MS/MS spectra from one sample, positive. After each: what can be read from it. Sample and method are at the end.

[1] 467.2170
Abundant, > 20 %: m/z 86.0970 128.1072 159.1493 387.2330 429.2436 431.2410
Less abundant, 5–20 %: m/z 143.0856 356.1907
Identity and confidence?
Precursor loses HCl to 431.2410. By mass alone: 159.1493 C8H19N2O+, 143.0856 C11H11+, 128.1072 C7H14NO+, 86.0970 C5H12N+. Possible markers: 86.0970 (leucine or isoleucine immonium). It comes off at 567 s.

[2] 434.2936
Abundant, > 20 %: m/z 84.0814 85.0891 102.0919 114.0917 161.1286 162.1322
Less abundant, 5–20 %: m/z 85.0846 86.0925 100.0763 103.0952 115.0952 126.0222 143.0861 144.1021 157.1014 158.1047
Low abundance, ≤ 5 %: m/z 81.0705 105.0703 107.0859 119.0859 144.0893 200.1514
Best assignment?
By mass alone: 161.1286 C7H17N2O2+, 157.1014 C12H13+, 144.1021 C7H14NO2+, 143.0861 C11H11+, 114.0917 C6H12NO+, 102.0919 C5H12NO+, 100.0763 C5H10NO+, 84.0814 C5H10N+. Possible markers: 84.0814 (lysine or pipecolate immonium). It comes off at 557 s.

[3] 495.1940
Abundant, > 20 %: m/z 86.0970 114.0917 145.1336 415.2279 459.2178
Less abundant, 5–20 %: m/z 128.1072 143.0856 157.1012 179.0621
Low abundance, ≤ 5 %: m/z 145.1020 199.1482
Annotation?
Precursor loses HCl to 459.2178, HPO3 to 415.2279. By mass alone: 157.1012 C12H13+, 145.1336 C7H17N2O+, 143.0856 C11H11+, 128.1072 C7H14NO+, 114.0917 C6H12NO+, 86.0970 C5H12N+. Possible markers: 86.0970 (leucine or isoleucine immonium). It comes off at 549 s.

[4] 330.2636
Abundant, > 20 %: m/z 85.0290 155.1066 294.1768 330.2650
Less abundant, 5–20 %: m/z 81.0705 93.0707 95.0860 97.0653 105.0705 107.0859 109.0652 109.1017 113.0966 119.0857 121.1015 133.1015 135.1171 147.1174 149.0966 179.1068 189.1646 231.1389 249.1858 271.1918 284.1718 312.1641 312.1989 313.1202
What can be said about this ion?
Tentative composition C18H36NO4+. (p = 0.60). It comes off at 505 s.
Peaks:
- m/z 81.0705 C6H9+
- m/z 85.0290 C4H5O2+
- m/z 93.0707 C7H9+
- m/z 95.0860 C7H11+
- m/z 97.0653 C6H9O+
- m/z 105.0705 C8H9+
- m/z 107.0859 C8H11+
- m/z 109.0652 C7H9O+
- m/z 109.1017 C8H13+
- m/z 113.0966 C7H13O+
- m/z 119.0857 C9H11+
- m/z 135.1171 C10H15+
- m/z 147.1174 C11H15+
- m/z 149.0966 C10H13O+
- m/z 155.1066 C9H15O2+
- m/z 179.1068 C11H15O2+
- m/z 249.1858 C16H25O2+ (loss of C2H11NO2)
- m/z 271.1918 C15H27O4+ (loss of C3H9N)
- m/z 330.2650 precursor

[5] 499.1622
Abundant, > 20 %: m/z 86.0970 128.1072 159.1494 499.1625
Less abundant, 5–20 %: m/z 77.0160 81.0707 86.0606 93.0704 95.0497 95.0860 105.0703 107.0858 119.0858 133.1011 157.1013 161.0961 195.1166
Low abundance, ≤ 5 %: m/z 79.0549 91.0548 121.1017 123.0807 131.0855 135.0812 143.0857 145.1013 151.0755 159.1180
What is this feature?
By mass alone: 159.1494 C8H19N2O+, 157.1013 C12H13+, 128.1072 C7H14NO+, 119.0858 C9H11+, 107.0858 C8H11+, 105.0703 C8H9+, 95.0860 C7H11+, 95.0497 C6H7O+, 93.0704 C7H9+, 86.0970 C5H12N+, 86.0606 C4H8NO+. Possible markers: 86.0970 (leucine or isoleucine immonium). It comes off at 584 s.

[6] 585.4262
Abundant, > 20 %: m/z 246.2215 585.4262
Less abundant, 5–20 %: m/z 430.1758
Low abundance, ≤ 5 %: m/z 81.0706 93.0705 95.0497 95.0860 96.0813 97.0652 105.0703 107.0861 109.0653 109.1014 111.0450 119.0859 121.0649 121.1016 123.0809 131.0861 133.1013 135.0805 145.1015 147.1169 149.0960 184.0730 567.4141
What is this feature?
Tentative composition C35H57N2O5+. (p = 0.80). It comes off at 493 s.
Peaks:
- m/z 81.0706 C6H9+
- m/z 93.0705 C7H9+
- m/z 95.0497 C6H7O+
- m/z 95.0860 C7H11+
- m/z 96.0813 C6H10N+
- m/z 97.0652 C6H9O+
- m/z 105.0703 C8H9+
- m/z 107.0861 C8H11+
- m/z 109.0653 C7H9O+
- m/z 109.1014 C8H13+
- m/z 111.0450 C6H7O2+
- m/z 119.0859 C9H11+
- m/z 121.0649 C8H9O+
- m/z 123.0809 C8H11O+
- m/z 131.0861 C10H11+
- m/z 135.0805 C9H11O+
- m/z 147.1169 C11H15+
- m/z 149.0960 C10H13O+
- m/z 246.2215 C17H28N+
- m/z 585.4262 precursor

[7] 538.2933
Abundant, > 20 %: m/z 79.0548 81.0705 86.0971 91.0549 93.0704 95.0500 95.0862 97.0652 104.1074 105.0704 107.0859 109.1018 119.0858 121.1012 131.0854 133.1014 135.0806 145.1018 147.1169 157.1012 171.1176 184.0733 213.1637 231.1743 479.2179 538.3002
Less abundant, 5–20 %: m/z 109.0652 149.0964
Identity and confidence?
By mass alone: 171.1176 C13H15+, 157.1012 C12H13+, 149.0964 C10H13O+, 147.1169 C11H15+, 135.0806 C9H11O+, 119.0858 C9H11+, 109.1018 C8H13+, 109.0652 C7H9O+, 107.0859 C8H11+, 105.0704 C8H9+, 104.1074 C5H14NO+, 97.0652 C6H9O+, 95.0862 C7H11+, 93.0704 C7H9+, 91.0549 C7H7+, 86.0971 C5H12N+, 81.0705 C6H9+, 79.0548 C6H7+. Possible markers: 104.1074 (choline), 91.0549 (benzyl or tropylium). It comes off at 572 s.

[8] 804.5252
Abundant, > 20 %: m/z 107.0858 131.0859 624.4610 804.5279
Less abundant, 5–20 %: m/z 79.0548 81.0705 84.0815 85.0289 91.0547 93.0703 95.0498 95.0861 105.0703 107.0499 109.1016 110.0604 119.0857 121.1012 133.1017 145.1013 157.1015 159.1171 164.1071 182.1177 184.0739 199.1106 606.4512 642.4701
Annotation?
By mass alone: 164.1071 C10H14NO+, 159.1171 C12H15+, 157.1015 C12H13+, 131.0859 C10H11+, 119.0857 C9H11+, 110.0604 C6H8NO+, 109.1016 C8H13+, 107.0858 C8H11+, 107.0499 C7H7O+, 105.0703 C8H9+, 95.0861 C7H11+, 95.0498 C6H7O+, 93.0703 C7H9+, 91.0547 C7H7+, 85.0289 C4H5O2+, 84.0815 C5H10N+, 81.0705 C6H9+, 79.0548 C6H7+. Possible markers: 91.0547 (benzyl or tropylium), 84.0815 (lysine or pipecolate immonium). It comes off at 527 s.

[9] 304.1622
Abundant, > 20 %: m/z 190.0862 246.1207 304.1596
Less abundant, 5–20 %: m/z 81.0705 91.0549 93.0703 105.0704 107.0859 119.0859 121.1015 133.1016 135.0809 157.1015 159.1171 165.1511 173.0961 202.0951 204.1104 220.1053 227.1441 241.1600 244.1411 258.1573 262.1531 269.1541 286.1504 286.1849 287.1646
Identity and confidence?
Tentative composition C18H23O4+. The selected precursor is its M+1 isotope peak. It comes off at 528 s.

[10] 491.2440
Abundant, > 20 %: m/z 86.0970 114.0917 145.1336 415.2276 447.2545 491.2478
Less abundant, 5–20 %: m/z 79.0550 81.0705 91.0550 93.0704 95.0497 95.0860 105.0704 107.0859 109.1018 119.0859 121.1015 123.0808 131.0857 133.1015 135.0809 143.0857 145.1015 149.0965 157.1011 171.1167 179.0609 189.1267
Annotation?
Candidate ion formulas, none certain: C31H31N4O2+ 0.63. The first would be C31H30N4O2 as [M+H]+. Under C31H31N4O2+: fragment formulas: 447.2545 C30H31N4+, 179.0609 C12H7N2+, 171.1167 C13H15+, 157.1011 C12H13+, 149.0965 C10H13O+, 145.1336 C7H17N2O+, 143.0857 C11H11+, 135.0809 C9H11O+, 131.0857 C10H11+, 123.0808 C8H11O+, 119.0859 C9H11+, 114.0917 C6H12NO+, 109.1018 C8H13+, 107.0859 C8H11+, 105.0704 C8H9+, 95.0860 C7H11+, 95.0497 C6H7O+, 93.0704 C7H9+, 91.0550 C7H7+, 86.0970 C5H12N+, 81.0705 C6H9+, 79.0550 C6H7+. Precursor loses CO2 to 447.2545. It comes off at 495 s.

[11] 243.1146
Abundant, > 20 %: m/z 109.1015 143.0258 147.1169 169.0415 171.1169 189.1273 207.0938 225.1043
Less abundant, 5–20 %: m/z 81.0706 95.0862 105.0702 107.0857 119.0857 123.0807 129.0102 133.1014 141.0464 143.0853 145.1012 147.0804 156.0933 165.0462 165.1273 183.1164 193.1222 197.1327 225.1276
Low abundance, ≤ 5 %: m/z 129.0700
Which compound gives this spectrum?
Ion C13H20ClO2+, likely [M+H]+ of C13H19ClO2; structure open. (p = 0.87). It comes off at 495 s.
Peaks:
- m/z 81.0706 C6H9+
- m/z 95.0862 C7H11+
- m/z 105.0702 C8H9+
- m/z 107.0857 C8H11+
- m/z 109.1015 C8H13+
- m/z 119.0857 C9H11+
- m/z 123.0807 C8H11O+
- m/z 129.0102 C6H6ClO+
- m/z 129.0700 C10H9+
- m/z 141.0464 C8H10Cl+
- m/z 143.0258 C7H8ClO+
- m/z 143.0853 C11H11+
- m/z 147.0804 C10H11O+ (loss of C3H9ClO)
- m/z 147.1169 C11H15+ (loss of C2H5ClO2)
- m/z 165.0462 C10H10Cl+ (loss of C3H10O2)
- m/z 165.1273 C11H17O+ (loss of C2H3ClO)
- m/z 169.0415 C9H10ClO+ (loss of C4H10O)
- m/z 171.1169 C13H15+ (loss of H5ClO2)
- m/z 189.1273 C13H17O+ (loss of H3ClO)
- m/z 193.1222 C12H17O2+ (loss of CH3Cl)
- m/z 207.0938 C13H16Cl+ (loss of 2 H2O)
- m/z 225.1043 C13H18ClO+ (loss of H2O)

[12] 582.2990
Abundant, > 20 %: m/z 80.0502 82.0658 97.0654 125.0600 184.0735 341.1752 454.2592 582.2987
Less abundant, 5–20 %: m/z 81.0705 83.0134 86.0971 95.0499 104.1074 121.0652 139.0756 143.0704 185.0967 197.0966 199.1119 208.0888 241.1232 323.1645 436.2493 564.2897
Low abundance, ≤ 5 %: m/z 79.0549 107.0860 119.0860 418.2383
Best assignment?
Candidate ion formulas, none certain: C33H45NO6P+ 0.25. Precursor loses H2O to 564.2897. By mass alone: 143.0704 C7H11O3+, 125.0600 C7H9O2+, 121.0652 C8H9O+, 119.0860 C9H11+, 107.0860 C8H11+, 104.1074 C5H14NO+, 97.0654 C6H9O+, 86.0971 C5H12N+, 83.0134 C4H3O2+, 82.0658 C5H8N+, 81.0705 C6H9+, 80.0502 C5H6N+, 79.0549 C6H7+. Possible markers: 104.1074 (choline). It comes off at 541 s.

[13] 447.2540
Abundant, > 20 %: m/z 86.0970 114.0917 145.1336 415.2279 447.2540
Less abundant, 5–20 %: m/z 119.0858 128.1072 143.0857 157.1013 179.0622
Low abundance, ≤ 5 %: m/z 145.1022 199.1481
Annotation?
By mass alone: 157.1013 C12H13+, 145.1336 C7H17N2O+, 143.0857 C11H11+, 128.1072 C7H14NO+, 119.0858 C9H11+, 114.0917 C6H12NO+, 86.0970 C5H12N+. Possible markers: 86.0970 (leucine or isoleucine immonium). It comes off at 502 s.

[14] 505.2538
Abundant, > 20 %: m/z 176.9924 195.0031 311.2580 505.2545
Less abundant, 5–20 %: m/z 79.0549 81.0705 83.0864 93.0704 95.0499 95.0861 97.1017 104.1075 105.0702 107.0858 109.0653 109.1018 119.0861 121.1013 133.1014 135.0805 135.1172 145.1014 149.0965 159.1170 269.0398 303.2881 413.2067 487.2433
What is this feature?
Ion C22H43NaO9P+, likely [M+Na]+ of C22H43O9P; structure open. Likely class: Glycerophospholipids. (p = 0.98). It comes off at 604 s.
Peaks:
- m/z 79.0549 C6H7+
- m/z 81.0705 C6H9+
- m/z 83.0864 C6H11+
- m/z 93.0704 C7H9+
- m/z 95.0499 C6H7O+
- m/z 95.0861 C7H11+
- m/z 97.1017 C7H13+
- m/z 105.0702 C8H9+
- m/z 107.0858 C8H11+
- m/z 109.0653 C7H9O+
- m/z 109.1018 C8H13+
- m/z 119.0861 C9H11+
- m/z 135.0805 C9H11O+
- m/z 135.1172 C10H15+
- m/z 149.0965 C10H13O+
- m/z 159.1170 C12H15+
- m/z 176.9924 C3H7NaO5P+
- m/z 195.0031 C3H9NaO6P+
- m/z 311.2580 C19H35O3+
- m/z 413.2067 C19H35NaO6P+ (loss of C3H8O3)
- m/z 487.2433 C22H41NaO8P+ (loss of H2O)
- m/z 505.2545 precursor

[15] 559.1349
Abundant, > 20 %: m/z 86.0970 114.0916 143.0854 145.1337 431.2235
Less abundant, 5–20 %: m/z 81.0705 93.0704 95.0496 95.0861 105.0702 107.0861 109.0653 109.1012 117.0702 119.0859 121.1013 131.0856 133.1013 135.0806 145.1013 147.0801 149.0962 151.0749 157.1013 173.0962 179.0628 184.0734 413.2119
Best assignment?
By mass alone: 173.0962 C12H13O+, 157.1013 C12H13+, 149.0962 C10H13O+, 145.1337 C7H17N2O+, 135.0806 C9H11O+, 131.0856 C10H11+, 119.0859 C9H11+, 117.0702 C9H9+, 114.0916 C6H12NO+, 109.1012 C8H13+, 109.0653 C7H9O+, 107.0861 C8H11+, 105.0702 C8H9+, 95.0861 C7H11+, 95.0496 C6H7O+, 93.0704 C7H9+, 86.0970 C5H12N+, 81.0705 C6H9+. It comes off at 490 s.

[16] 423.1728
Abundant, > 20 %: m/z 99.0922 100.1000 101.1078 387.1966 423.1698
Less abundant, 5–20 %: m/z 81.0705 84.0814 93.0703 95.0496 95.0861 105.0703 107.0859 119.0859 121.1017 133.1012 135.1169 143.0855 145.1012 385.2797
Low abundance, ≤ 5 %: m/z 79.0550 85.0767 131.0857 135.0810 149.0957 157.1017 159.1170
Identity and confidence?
Precursor loses HCl to 387.1966. By mass alone: 143.0855 C11H11+, 135.1169 C10H15+, 119.0859 C9H11+, 107.0859 C8H11+, 105.0703 C8H9+, 101.1078 C5H13N2+, 99.0922 C5H11N2+, 95.0861 C7H11+, 95.0496 C6H7O+, 93.0703 C7H9+, 84.0814 C5H10N+, 81.0705 C6H9+. It comes off at 513 s.

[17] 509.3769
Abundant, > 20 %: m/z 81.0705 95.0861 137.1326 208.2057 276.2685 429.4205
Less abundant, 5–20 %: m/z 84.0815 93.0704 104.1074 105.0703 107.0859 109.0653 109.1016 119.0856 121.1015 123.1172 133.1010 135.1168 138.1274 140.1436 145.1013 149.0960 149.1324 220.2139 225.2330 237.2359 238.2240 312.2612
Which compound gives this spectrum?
Ion C29H53N2O3S+, likely [M+H]+ of C29H52N2O3S; structure open. (p = 0.73). It comes off at 615 s.
Peaks:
- m/z 81.0705 C6H9+
- m/z 84.0815 C5H10N+
- m/z 93.0704 C7H9+
- m/z 95.0861 C7H11+
- m/z 104.1074 C5H14NO+
- m/z 105.0703 C8H9+
- m/z 107.0859 C8H11+
- m/z 109.0653 C7H9O+
- m/z 109.1016 C8H13+
- m/z 119.0856 C9H11+
- m/z 123.1172 C9H15+
- m/z 135.1168 C10H15+
- m/z 137.1326 C10H17+
- m/z 138.1274 C9H16N+
- m/z 140.1436 C9H18N+
- m/z 149.0960 C10H13O+
- m/z 149.1324 C11H17+
- m/z 208.2057 C14H26N+
- m/z 225.2330 C14H29N2+
- m/z 276.2685 C19H34N+
- m/z 429.4205 C29H53N2+ (loss of SO3)

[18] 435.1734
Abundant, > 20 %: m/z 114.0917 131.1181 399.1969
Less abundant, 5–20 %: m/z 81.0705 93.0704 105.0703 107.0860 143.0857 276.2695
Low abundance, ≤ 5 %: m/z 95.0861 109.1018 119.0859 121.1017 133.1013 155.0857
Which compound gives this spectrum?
Precursor loses HCl to 399.1969. By mass alone: 143.0857 C11H11+, 131.1181 C6H15N2O+, 114.0917 C6H12NO+, 107.0860 C8H11+, 105.0703 C8H9+, 93.0704 C7H9+, 81.0705 C6H9+. It comes off at 545 s.

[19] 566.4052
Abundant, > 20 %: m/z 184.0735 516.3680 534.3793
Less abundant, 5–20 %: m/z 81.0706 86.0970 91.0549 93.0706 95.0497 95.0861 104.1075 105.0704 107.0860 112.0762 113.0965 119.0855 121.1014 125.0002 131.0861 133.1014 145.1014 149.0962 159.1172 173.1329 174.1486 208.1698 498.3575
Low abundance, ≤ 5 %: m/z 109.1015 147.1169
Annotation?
By mass alone: 173.1329 C13H17+, 159.1172 C12H15+, 149.0962 C10H13O+, 131.0861 C10H11+, 119.0855 C9H11+, 113.0965 C7H13O+, 112.0762 C6H10NO+, 107.0860 C8H11+, 105.0704 C8H9+, 104.1075 C5H14NO+, 95.0861 C7H11+, 95.0497 C6H7O+, 93.0706 C7H9+, 91.0549 C7H7+, 86.0970 C5H12N+, 81.0706 C6H9+. Possible markers: 104.1075 (choline). It comes off at 611 s.

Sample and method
Source given for the study: environmental samples
Mass spectrometer: Q Exactive
Preparation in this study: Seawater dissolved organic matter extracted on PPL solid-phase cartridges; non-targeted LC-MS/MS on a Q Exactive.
Extract: PPL solid-phase extraction
Setting: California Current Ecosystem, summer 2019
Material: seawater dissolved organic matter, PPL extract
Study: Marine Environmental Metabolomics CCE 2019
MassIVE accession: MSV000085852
